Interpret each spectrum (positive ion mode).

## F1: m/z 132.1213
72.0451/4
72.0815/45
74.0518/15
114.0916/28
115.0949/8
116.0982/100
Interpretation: The ion is C6H15N2O+. What was isolated is the M+1 isotope of that ion. Retention time: 13.0 min. CE 30.

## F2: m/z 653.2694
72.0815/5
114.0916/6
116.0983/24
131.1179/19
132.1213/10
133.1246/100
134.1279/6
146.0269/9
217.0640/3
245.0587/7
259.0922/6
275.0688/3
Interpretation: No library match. No formula scored well. Small ions: 114.0916 C6H12NO+, 72.0815 C4H10N+. Retention time: 13.0 min. CE 30.

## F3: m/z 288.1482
60.0565/6
70.0659/9 C4H8N+
72.0814/11 C4H10N+
84.0814/18 C5H10N+
129.1023/8 C6H13N2O+
130.0861/6 C6H12NO2+
147.1124/3
181.0968/17 C9H13N2O2+
201.1054/3
209.1283/4
228.1164/13 C10H18N3OS+ loss of CH4N2O
229.1003/91 C10H17N2O2S+ loss of CH5N3
230.1042/9
271.1224/27 C11H19N4O2S+ loss of NH3
271.1492/3
272.1253/3
288.1484/100 C11H22N5O2S+ precursor
Interpretation: Ion C11H22N5O2S+, likely [M+H]+ of C11H21N5O2S; structure open. Estimated probability 0.86. Retention time: 13.0 min. CE 30.
Chance of each structure for C11H21N5O2S [M+H]+: 0.19 CSCCC1NC(=O)C(CCCNC(=N)N)NC1=O (in silico); 0.81 something else

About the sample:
Source: Mus musculus gut microbiota
Instrument: Thermo Q Exactive Orbitrap
Study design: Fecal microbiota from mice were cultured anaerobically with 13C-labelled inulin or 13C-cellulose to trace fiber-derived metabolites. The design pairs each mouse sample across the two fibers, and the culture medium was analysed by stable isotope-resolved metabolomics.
Method: HILIC positive mode
Dose: 4 g/L
Treatment: 13C-inulin
Time: 24 h
Material: culture medium of fecal microbiota
Data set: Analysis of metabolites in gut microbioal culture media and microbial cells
